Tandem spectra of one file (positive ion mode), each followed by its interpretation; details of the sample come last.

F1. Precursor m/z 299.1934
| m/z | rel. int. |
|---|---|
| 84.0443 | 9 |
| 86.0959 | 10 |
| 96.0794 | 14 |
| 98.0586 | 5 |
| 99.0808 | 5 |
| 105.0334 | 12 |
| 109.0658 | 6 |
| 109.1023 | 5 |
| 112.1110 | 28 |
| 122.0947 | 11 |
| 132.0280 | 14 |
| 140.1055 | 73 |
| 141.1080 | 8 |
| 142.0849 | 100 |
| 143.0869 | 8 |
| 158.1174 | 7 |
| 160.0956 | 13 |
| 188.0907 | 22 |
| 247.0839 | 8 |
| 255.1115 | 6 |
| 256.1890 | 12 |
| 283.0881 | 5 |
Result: Tentative composition C15H27N2O4+. (p = 0.53). Retention time: 3.8 min.
Peak assignments: 84.0443 C4H6NO+; 86.0959 C5H12N+; 96.0794 C6H10N+; 98.0586 C5H8NO+; 99.0808 C6H11O+; 105.0334 C7H5O+; 109.0658 C7H9O+; 109.1023 C8H13+; 112.1110 C7H14N+; 122.0947 C8H12N+; 132.0280 C4H6NO4+; 140.1055 C8H14NO+; 142.0849 C7H12NO2+; 158.1174 C8H16NO2+; 160.0956 C7H14NO3+; 188.0907 C8H14NO4+; 256.1890 C14H26NO3+ (loss of HNCO)

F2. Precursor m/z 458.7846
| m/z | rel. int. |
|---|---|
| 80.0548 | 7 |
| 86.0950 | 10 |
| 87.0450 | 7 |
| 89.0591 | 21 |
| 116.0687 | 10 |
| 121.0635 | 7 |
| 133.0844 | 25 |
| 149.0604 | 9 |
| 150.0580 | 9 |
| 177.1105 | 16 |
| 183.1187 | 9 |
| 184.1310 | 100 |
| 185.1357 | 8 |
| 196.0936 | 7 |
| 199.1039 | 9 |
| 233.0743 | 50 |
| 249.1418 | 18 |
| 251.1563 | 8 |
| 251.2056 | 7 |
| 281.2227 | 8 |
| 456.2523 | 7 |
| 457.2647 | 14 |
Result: Low-mass fragments fit 116.0687 C5H10NO2+, 89.0591 C4H9O2+, 87.0450 C4H7O2+, 86.0950 C5H12N+. Formula: undetermined. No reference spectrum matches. Retention time: 3.8 min.

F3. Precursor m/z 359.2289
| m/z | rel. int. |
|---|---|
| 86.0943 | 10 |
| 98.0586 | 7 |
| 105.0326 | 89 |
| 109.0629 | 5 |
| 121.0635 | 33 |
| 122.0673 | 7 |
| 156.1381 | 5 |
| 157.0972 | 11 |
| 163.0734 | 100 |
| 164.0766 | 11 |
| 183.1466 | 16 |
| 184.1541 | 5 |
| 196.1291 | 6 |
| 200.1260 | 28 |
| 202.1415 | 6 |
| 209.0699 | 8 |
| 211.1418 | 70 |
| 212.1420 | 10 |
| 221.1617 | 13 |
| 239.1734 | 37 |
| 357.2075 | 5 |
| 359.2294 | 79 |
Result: Tentative composition C21H31N2O3+. This scan alone may not settle the call. (p = 0.82). Retention time: 3.9 min.
Peak assignments: 86.0943 C5H12N+; 98.0586 C5H8NO+; 105.0326 C7H5O+; 109.0629 C7H9O+; 121.0635 C8H9O+; 156.1381 C9H18NO+; 157.0972 C7H13N2O2+; 163.0734 C10H11O2+; 183.1466 C10H19N2O+; 200.1260 C10H18NO3+; 202.1415 C10H20NO3+; 211.1418 C11H19N2O2+; 212.1420 C15H18N+; 221.1617 C13H21N2O+; 239.1734 C13H23N2O2+; 359.2294 precursor

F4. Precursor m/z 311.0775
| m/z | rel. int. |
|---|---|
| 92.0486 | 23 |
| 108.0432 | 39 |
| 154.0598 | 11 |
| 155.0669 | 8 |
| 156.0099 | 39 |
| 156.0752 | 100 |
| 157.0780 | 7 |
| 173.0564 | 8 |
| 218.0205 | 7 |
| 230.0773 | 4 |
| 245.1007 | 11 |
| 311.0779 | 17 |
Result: Likely Sulfadimethoxine, COc1cc(NS(=O)(=O)c2ccc(N)cc2)nc(OC)n1 (C12H14N4O4S, [M+H]+). Likely class: Benzene and substituted derivatives. (p = 0.79). Retention time: 3.9 min.
Structure candidates for C12H14N4O4S [M+H]+, most likely first: Sulfadimethoxine, COc1cc(NS(=O)(=O)c2ccc(N)cc2)nc(OC)n1: 0.79; sulphamoprine, COc1cc(OC)nc(NS(=O)(=O)c2ccc(N)cc2)n1: 0.09; Sulfadoxine, COc1ncnc(NS(=O)(=O)c2ccc(N)cc2)c1OC: 0.05; none of these: 0.07
Peak assignments: 92.0486 C6H6N+; 108.0432 C6H6NO+; 154.0598 C6H8N3O2+; 156.0099 C6H6NO2S+; 156.0752 C6H10N3O2+; 173.0564 C6H9N2O4+; 245.1007 C12H13N4O2+ (loss of H2O2S); 311.0779 precursor

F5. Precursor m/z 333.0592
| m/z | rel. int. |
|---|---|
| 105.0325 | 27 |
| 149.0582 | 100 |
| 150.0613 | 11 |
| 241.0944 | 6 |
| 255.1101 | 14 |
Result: Likely Sulfadimethoxine, COc1cc(NS(=O)(=O)c2ccc(N)cc2)nc(OC)n1 (C12H14N4O4S, [M+Na]+). Likely class: Benzene and substituted derivatives. Another ion of the same compound would help confirm this. (p = 0.73). Retention time: 3.9 min.

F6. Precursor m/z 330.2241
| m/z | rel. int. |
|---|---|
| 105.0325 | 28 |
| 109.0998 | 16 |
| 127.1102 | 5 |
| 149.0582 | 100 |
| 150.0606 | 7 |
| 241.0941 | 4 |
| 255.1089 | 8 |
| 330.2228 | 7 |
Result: Tentative composition C17H32NO5+. This scan alone may not settle the call. (p = 0.66). Retention time: 3.9 min.
Peak assignments: 105.0325 C7H5O+; 109.0998 C8H13+; 127.1102 C8H15O+; 149.0582 C9H9O2+; 330.2228 precursor

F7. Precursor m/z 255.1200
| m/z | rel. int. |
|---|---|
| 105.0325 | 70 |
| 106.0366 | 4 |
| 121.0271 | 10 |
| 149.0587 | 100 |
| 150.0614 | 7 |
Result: Likely 2-[2-(2-hydroxyethoxy)ethoxy]ethyl benzoate, O=C(OCCOCCOCCO)c1ccccc1 (C13H18O5, [M+H]+). Likely class: Benzene and substituted derivatives. (p = 0.78). Retention time: 3.9 min.
Structure candidates for C13H18O5 [M+H]+, most likely first: 2-[2-(2-hydroxyethoxy)ethoxy]ethyl benzoate, O=C(OCCOCCOCCO)c1ccccc1: 0.78; none of these: 0.22
Peak assignments: 105.0325 C7H5O+ benzoyl; 121.0271 C7H5O2+; 149.0587 C9H9O2+

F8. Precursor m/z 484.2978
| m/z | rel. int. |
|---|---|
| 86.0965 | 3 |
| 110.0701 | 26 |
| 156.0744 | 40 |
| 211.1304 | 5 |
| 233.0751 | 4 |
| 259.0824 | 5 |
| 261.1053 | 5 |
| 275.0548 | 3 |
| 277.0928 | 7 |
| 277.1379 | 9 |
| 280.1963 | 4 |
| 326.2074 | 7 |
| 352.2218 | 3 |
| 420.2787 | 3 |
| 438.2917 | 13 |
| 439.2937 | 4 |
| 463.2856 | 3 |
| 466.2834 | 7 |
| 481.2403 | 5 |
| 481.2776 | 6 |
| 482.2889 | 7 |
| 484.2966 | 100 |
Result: Losses from the precursor: H2O to 466.2834, CH2O2 to 438.2917. Low-mass fragments fit 86.0965 C5H12N+. Formula candidates: C24H42N3O7+ (84% of fragment height). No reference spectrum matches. Retention time: 4.0 min.

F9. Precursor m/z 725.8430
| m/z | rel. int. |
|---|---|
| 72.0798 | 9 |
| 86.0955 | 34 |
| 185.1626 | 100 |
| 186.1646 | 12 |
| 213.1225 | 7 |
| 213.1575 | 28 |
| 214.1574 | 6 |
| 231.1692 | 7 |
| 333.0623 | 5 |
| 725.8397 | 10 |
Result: Low-mass fragments fit 86.0955 C5H12N+, 72.0798 C4H10N+. Formula: undetermined. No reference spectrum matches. Retention time: 4.0 min.

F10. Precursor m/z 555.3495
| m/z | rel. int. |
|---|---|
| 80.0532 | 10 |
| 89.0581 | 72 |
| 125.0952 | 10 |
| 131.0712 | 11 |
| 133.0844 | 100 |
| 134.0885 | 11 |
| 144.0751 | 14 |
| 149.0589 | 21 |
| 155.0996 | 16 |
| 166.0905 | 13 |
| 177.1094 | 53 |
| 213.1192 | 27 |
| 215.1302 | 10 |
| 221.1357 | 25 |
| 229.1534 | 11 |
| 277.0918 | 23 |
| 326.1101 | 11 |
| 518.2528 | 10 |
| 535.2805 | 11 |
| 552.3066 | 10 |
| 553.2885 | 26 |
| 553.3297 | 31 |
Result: Low-mass fragments fit 89.0581 C4H9O2+. Formula: undetermined. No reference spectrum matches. Retention time: 4.0 min.

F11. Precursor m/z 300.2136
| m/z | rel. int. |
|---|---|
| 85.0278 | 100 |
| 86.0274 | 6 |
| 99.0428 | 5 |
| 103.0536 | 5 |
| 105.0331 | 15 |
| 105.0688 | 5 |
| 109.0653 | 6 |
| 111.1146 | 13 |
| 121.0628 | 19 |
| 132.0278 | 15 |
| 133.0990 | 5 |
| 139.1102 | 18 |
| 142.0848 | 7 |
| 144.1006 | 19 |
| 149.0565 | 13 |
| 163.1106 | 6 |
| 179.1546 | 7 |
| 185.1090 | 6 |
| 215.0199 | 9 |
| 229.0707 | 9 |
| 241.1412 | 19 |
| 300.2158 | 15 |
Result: Tentative composition C16H30NO4+. This scan alone may not settle the call. (p = 0.89). Retention time: 4.0 min.
Peak assignments: 85.0278 C4H5O2+; 99.0428 C5H7O2+; 103.0536 C8H7+; 105.0331 C7H5O+; 105.0688 C8H9+; 109.0653 C7H9O+; 111.1146 C8H15+; 121.0628 C8H9O+; 132.0278 C4H6NO4+; 133.0990 C10H13+; 139.1102 C9H15O+; 142.0848 C7H12NO2+; 144.1006 C7H14NO2+; 163.1106 C11H15O+; 241.1412 C13H21O4+ (loss of C3H9N); 300.2158 precursor

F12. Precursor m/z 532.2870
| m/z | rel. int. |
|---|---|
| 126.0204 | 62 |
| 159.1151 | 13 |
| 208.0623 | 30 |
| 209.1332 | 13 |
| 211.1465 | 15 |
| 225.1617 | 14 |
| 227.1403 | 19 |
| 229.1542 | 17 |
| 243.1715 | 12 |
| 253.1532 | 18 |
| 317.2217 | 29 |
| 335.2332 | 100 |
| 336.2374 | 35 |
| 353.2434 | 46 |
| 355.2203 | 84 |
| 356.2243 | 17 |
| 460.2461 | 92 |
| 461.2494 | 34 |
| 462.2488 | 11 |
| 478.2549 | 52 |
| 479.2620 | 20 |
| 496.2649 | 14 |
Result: Ion C26H46NO8S+, likely [M+H]+ of C26H45NO8S; structure open. Likely class: Steroids and steroid derivatives. This scan alone may not settle the call. (p = 0.88). Retention time: 4.0 min.
Structure candidates for C26H45NO8S [M+H]+, most likely first: CC(CCC(=O)NCCS(=O)(=O)O)C1CCC2C3C(O)CC4C(O)C(O)CCC4(C)C3CC(O)C12C: 0.04; CC(CCC(=O)NCCS(=O)(=O)O)C1CCC2C3C(O)C(O)C4CC(O)CCC4(C)C3CC(O)C12C (in silico): 0.03; CC(CCC(=O)NCCS(=O)(=O)O)C1CCC2(O)C3C(O)CC4CC(O)CC(O)C4(C)C3CCC12C: 0.03; none of these: 0.90
Peak assignments: 126.0204 C2H8NO3S+; 159.1151 C12H15+; 208.0623 C7H14NO4S+; 211.1465 C16H19+; 225.1617 C17H21+; 227.1403 C16H19O+; 243.1715 C17H23O+; 317.2217 C24H29+; 335.2332 C24H31O+; 353.2434 C24H33O2+; 460.2461 C26H38NO4S+ (loss of H8O4); 479.2620 C23H43O8S+ (loss of C3H3N)

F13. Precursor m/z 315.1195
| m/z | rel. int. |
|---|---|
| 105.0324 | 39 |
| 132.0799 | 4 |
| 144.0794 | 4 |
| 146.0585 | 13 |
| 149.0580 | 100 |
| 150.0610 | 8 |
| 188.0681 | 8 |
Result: Likely Diethylene glycol dibenzoate, O=C(OCCOCCOC(=O)c1ccccc1)c1ccccc1 (C18H18O5, [M+H]+). This scan alone may not settle the call. (p = 0.81). Retention time: 4.1 min.
Structure candidates for C18H18O5 [M+H]+, most likely first: Diethylene glycol dibenzoate, O=C(OCCOCCOC(=O)c1ccccc1)c1ccccc1: 0.81; none of these: 0.19
Peak assignments: 105.0324 C7H5O+ benzoyl; 149.0580 C9H9O2+

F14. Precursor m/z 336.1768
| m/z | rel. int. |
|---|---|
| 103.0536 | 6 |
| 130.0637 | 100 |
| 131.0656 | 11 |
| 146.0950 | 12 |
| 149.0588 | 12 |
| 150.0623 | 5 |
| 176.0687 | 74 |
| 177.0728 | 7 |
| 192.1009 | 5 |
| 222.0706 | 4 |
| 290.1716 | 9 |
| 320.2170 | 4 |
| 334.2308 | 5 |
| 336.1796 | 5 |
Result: Ion C18H26NO5+, likely [M+H]+ of C18H25NO5; structure open. Likely class: Carboxylic acids and derivatives. (p = 0.81). Retention time: 4.1 min.
Structure candidates for C18H25NO5 [M+H]+, most likely first: CCCCCC(=O)CC(NC(Cc1ccccc1)C(=O)O)C(=O)O (in silico): 0.13; none of these: 0.87
Peak assignments: 103.0536 C8H7+; 130.0637 C9H8N+; 146.0950 C10H12N+; 149.0588 C9H9O2+; 176.0687 C10H10NO2+; 192.1009 C11H14NO2+; 290.1716 C17H24NO3+ (loss of CH2O2); 336.1796 precursor

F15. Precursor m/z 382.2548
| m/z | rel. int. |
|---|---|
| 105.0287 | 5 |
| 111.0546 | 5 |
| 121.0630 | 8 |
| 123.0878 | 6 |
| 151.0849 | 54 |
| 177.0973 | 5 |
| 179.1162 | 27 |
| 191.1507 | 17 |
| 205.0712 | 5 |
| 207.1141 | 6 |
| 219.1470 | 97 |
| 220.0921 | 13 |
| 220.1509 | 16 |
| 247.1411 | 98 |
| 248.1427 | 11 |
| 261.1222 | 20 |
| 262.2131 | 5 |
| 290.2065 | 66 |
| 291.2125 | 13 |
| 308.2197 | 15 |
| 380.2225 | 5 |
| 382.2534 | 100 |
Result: Ion C21H36NO5+, likely [M+H]+ of C21H35NO5; structure open. This scan alone may not settle the call. (p = 0.80). Retention time: 4.1 min.
Peak assignments: 121.0630 C8H9O+; 207.1141 C16H15+; 308.2197 C18H30NO3+ (loss of C3H6O2); 382.2534 precursor

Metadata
Organism or sample type: Homo sapiens
Instrument: maXis
Study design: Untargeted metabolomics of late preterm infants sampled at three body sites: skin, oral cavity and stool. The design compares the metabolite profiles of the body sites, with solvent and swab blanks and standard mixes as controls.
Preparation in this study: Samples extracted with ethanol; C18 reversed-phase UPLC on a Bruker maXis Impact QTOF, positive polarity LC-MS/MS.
Sample metadata: clinical group: healthy late preterm infant; material: feces; method: C18 RP-UPLC maXis Impact positive mode
